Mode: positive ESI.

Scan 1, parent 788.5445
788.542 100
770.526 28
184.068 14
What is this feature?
Tentatively the lipid PS 36:2 (C42H78NO10P, [M+H]+). Elutes at 5.4 min.

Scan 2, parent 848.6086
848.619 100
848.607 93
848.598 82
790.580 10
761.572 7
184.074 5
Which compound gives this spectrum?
Ion C49H87NO8P+, likely [M+H]+ of C49H86NO8P; structure open. (p = 0.77). Elutes at 9.3 min.
Peak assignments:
  848.619 = precursor
  848.607 = precursor
  790.580 = C46H81NO7P+ (loss of C3H6O)
  184.074 = C5H15NO4P+

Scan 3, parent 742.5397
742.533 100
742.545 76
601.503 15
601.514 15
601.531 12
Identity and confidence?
Ion formula probably C41H77NO8P+. (p = 0.80). Elutes at 9.9 min.
Peak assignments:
  742.545 = precursor
  742.533 = precursor
  601.531 = C36H74O4P+

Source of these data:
Species: Homo sapiens
Preparation in this study: Plasma lipid extraction; UPLC (ACQUITY H-Class) coupled to TripleTOF 5600 mass spectrometer.
Clinical group: cervical intraepithelial neoplasia grade 1
Material: plasma
Dataset: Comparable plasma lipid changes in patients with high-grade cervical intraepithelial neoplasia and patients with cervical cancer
Tags: Cervical cancer, Lipid metabolism
